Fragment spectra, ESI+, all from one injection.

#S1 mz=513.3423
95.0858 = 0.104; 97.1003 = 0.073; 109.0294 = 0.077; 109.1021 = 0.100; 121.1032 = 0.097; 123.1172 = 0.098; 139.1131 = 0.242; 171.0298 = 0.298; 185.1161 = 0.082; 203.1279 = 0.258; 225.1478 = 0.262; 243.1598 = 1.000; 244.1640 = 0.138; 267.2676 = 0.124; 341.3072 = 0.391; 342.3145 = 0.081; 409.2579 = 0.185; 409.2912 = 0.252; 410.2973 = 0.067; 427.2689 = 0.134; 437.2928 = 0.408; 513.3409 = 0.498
Small ions: 123.1172 C9H15+, 95.0858 C7H11+. Retention 518 s.

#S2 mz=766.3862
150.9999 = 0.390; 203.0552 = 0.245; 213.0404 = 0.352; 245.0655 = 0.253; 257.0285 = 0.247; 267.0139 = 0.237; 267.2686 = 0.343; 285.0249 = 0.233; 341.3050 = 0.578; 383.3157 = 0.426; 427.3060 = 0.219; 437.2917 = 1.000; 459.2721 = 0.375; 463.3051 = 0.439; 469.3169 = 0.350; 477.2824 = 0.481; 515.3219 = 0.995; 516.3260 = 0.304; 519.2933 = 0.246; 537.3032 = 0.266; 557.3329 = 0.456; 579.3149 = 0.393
Unknown. Retention 520 s.

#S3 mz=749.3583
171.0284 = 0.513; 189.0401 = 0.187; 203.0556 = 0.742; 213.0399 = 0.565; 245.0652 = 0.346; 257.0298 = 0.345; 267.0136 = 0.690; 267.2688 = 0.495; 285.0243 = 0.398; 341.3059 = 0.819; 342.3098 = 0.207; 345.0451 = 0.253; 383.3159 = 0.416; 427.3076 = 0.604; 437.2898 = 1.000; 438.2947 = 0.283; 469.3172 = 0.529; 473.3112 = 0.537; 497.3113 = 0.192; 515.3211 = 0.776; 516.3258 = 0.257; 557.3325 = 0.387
Tentative formulas, best first: C35H57O17+ (93% of fragment height). Top candidate: [M+H]+ of C35H56O17. Assuming C35H57O17+: fragment formulas: 557.3325 C29H49O10+, 515.3211 C27H47O9+, 497.3113 C27H45O8+, 473.3112 C25H45O8+, 469.3172 C26H45O7+, 437.2898 C25H41O6+, 427.3076 C24H43O6+, 383.3159 C23H43O4+, 345.0451 C13H13O11+, 341.3059 C21H41O3+, 285.0243 C11H9O9+, 267.2688 C18H35O+, 267.0136 C11H7O8+, 257.0298 C10H9O8+, 245.0652 C10H13O7+, 213.0399 C9H9O6+, 203.0556 C8H11O6+, 189.0401 C7H9O6+, 171.0284 C7H7O5+. Retention 528 s.

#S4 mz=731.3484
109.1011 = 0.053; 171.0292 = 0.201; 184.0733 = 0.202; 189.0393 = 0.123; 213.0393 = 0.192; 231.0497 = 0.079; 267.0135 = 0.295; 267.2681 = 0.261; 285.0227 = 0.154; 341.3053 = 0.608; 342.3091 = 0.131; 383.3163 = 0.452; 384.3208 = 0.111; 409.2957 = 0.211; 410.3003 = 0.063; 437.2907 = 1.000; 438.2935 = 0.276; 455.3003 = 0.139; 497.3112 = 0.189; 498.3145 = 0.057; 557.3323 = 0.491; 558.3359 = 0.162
Ion formula probably C35H55O16+. Estimated probability 0.65. Retention 517 s.
Fragment ions: 557.3323 C29H49O10+ (C6H6O6 lost); 497.3112 C27H45O8+; 455.3003 C25H43O7+; 437.2907 C25H41O6+; 409.2957 C24H41O5+; 383.3163 C23H43O4+; 341.3053 C21H41O3+; 267.2681 C18H35O+; 267.0135 C11H7O8+; 231.0497 C9H11O7+; 213.0393 C9H9O6+; 189.0393 C7H9O6+; 184.0733 C9H12O4+•; 171.0292 C7H7O5+; 109.1011 C8H13+

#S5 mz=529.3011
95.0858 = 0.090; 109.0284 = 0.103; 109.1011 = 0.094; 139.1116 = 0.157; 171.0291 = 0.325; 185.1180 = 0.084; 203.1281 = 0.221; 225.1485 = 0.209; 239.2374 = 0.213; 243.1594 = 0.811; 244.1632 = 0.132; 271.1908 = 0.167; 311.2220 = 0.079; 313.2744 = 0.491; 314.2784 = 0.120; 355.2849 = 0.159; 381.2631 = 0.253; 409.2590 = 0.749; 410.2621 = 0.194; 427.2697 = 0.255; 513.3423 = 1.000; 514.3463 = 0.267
Composition C27H45O10+; not identified further. Another ion of the same compound would help confirm this. Estimated probability 0.96. Retention 516 s.
Fragment ions: 427.2697 C23H39O7+ (C4H6O3 lost); 409.2590 C23H37O6+ (C4H8O4 lost); 381.2631 C22H37O5+ (C5H8O5 lost); 355.2849 C21H39O4+ (C6H6O6 lost); 313.2744 C19H37O3+; 311.2220 C18H31O4+; 271.1908 C15H27O4+; 243.1594 C13H23O4+; 239.2374 C16H31O+; 225.1485 C13H21O3+; 203.1281 C10H19O4+; 185.1180 C10H17O3+; 171.0291 C7H7O5+; 139.1116 C9H15O+; 109.1011 C8H13+; 109.0284 C6H5O2+; 95.0858 C7H11+

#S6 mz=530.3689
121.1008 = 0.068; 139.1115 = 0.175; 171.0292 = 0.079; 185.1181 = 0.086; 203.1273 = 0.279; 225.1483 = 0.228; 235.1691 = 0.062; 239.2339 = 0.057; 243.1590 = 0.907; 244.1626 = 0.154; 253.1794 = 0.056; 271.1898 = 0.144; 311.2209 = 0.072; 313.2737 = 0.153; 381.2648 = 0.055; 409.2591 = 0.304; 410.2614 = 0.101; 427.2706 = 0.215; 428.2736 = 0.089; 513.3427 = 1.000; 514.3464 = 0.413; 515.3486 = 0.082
Precursor loses NH3 to 513.3427. Small ions: 171.0292 C7H7O5+, 121.1008 C9H13+. Retention 518 s.

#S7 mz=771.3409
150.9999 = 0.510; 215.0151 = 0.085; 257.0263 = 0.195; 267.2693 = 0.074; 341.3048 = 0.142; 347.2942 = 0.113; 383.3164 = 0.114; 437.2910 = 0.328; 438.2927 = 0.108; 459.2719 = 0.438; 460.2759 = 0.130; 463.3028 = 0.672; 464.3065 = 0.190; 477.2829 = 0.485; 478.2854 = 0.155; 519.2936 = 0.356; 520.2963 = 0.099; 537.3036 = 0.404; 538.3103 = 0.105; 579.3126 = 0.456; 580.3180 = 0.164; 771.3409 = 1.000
Ion formula probably C35H56NaO17+. Estimated probability 0.69. Retention 521 s.
Fragment ions: 771.3409 C35H56NaO17+ precursor; 579.3126 C29H48NaO10+ (C6H8O7 lost); 538.3103 C27H47NaO9+•; 537.3036 C27H46NaO9+; 463.3028 C25H44NaO6+; 459.2719 C25H40NaO6+; 437.2910 C25H41O6+; 383.3164 C23H43O4+; 347.2942 C23H39O2+; 341.3048 C21H41O3+; 267.2693 C18H35O+; 257.0263 C8H10NaO8+; 150.9999 C5H4NaO4+

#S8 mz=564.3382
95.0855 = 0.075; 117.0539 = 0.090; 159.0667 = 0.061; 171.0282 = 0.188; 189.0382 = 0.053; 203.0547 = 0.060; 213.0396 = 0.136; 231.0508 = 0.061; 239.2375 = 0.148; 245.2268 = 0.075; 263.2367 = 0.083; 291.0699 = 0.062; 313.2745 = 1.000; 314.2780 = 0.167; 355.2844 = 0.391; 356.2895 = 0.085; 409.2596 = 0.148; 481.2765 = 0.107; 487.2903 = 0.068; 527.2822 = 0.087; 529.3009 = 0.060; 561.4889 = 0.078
Ion formula probably C27H50NO11+. Estimated probability 0.80. Retention 515 s.
Possible structures for C27H46O11 [M+NH4]+ (probability): 0.34 CCCCCCCCCCCCCCCC(=O)OCC(CO)OC(=O)C(OC(C)=O)C(OC(C)=O)C(=O)O; 0.09 CCCCCCCCCCCCCCCC(=O)OCC(O)COC(=O)C(OC(C)=O)C(OC(C)=O)C(=O)O; 0.57 other
Fragment ions: 529.3009 C27H45O10+ (H2O + NH3 lost); 487.2903 C25H43O9+ (C2H7NO2 lost); 355.2844 C21H39O4+; 313.2745 C19H37O3+; 263.2367 C18H31O+; 245.2268 C18H29+; 239.2375 C16H31O+; 231.0508 C9H11O7+; 213.0396 C9H9O6+; 203.0547 C8H11O6+; 171.0282 C7H7O5+; 117.0539 C5H9O3+; 95.0855 C7H11+

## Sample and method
Source given for the study: food metagenome
Mass spectrometer: maXis
Extract: ethanol
Method: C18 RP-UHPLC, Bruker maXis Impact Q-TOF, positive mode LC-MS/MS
Material: food and beverage
Dataset: Global Foodomics dataset 3500
Tags: food
Repository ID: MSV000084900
